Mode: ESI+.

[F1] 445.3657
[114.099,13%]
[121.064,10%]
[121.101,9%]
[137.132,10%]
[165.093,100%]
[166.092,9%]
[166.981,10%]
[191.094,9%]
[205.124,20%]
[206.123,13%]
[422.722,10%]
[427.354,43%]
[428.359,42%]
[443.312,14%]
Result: Best ion formula, uncertain: C29H49O3+. Elutes at 677 s.

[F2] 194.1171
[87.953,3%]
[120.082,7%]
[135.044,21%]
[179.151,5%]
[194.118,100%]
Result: Likely formula C11H15NO2 ([M+H]+, ion C11H16NO2+). Elutes at 678 s.
Annotated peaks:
- 194.118: C11H16NO2+ (precursor)
- 135.044: C8H7O2+ (C3H9N lost)
- 120.082: C8H10N+ (C3H6O2 lost)

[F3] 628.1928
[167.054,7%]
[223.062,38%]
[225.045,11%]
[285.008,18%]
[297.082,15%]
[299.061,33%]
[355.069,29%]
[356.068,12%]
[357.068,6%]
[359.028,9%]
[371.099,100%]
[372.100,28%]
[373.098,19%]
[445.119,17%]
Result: Reads as siloxane background ion. Elutes at 684 s.

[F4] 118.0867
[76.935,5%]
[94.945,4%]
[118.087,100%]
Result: Best ion formula, uncertain: C5H12NO2+. Elutes at 688 s.

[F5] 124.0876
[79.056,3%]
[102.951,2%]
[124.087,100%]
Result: Best ion formula, uncertain: C6H10N3+. A better scan would help confirm this. Elutes at 689 s.

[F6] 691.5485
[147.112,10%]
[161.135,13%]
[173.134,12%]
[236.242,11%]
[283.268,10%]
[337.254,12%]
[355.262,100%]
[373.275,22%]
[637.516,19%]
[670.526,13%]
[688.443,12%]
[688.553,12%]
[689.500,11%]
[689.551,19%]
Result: Best ion formula, uncertain: C42H75O7+. A better scan would help confirm this. Elutes at 691 s.

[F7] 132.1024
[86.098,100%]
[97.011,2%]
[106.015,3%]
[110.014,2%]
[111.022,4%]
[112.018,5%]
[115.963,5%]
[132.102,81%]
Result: Likely formula C6H13NO2 ([M+H]+, ion C6H14NO2+). Class: Carboxylic acids and derivatives. A better scan would help confirm this. Elutes at 692 s.
Annotated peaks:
- 132.102: C6H14NO2+ (precursor)
- 86.098: C5H12N+ (CH2O2 lost)
Ranked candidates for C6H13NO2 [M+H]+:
- Leucine, CC(C)CC(N)C(=O)O: 0.47
- Isoleucine, CCC(C)C(N)C(=O)O: 0.06
- other: 0.47

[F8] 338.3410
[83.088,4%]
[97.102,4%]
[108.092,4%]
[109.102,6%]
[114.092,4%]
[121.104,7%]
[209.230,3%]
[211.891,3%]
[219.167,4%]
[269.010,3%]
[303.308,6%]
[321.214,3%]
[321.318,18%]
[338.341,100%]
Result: Best ion formula, uncertain: C22H44NO+. Elutes at 693 s.

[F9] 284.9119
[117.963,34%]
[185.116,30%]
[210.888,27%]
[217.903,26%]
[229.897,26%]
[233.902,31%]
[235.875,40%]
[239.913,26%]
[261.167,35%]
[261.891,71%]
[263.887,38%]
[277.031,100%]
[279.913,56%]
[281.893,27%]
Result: Reads as inorganic or metal-containing ion. Elutes at 696 s.

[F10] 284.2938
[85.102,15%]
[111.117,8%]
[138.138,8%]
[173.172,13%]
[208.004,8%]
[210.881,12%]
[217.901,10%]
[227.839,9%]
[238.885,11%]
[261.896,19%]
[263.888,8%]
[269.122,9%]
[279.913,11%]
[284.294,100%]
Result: Best ion formula, uncertain: C18H38NO+. Elutes at 697 s.

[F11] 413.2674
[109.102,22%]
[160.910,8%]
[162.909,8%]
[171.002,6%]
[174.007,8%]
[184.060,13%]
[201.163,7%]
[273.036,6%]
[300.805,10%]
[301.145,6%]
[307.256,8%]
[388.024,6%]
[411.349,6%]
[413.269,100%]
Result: Best ion formula, uncertain: C24H38NaO4+. A better scan would help confirm this. Elutes at 701 s.

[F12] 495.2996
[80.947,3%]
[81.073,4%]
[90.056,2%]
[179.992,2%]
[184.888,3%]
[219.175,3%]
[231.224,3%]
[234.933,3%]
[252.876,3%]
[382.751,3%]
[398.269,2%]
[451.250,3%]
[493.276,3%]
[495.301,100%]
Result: Composition C29H45NaO3P+; not identified further. Another ion of the same compound would help confirm this. Elutes at 702 s.

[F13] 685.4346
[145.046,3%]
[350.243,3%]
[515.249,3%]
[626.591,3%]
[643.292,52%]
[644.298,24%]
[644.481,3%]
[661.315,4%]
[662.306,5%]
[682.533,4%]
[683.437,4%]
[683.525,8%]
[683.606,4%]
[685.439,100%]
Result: Composition C42H63NaO4P+; not identified further. Another ion of the same compound would help confirm this. Elutes at 707 s.

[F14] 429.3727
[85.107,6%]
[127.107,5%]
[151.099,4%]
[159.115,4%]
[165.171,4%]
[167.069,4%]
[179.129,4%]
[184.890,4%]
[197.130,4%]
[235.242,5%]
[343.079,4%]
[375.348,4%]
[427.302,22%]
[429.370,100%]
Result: No formula scored well. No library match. Elutes at 709 s.

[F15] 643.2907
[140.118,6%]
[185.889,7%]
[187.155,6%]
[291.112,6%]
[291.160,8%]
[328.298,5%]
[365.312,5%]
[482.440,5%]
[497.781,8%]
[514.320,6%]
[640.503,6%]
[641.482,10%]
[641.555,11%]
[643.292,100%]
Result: Best ion formula, uncertain: C33H50NaO7P2+. Another ion of the same compound would help confirm this. Elutes at 709 s.

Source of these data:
Organism or sample type: Mus musculus
Acquired on: maXis
Preparation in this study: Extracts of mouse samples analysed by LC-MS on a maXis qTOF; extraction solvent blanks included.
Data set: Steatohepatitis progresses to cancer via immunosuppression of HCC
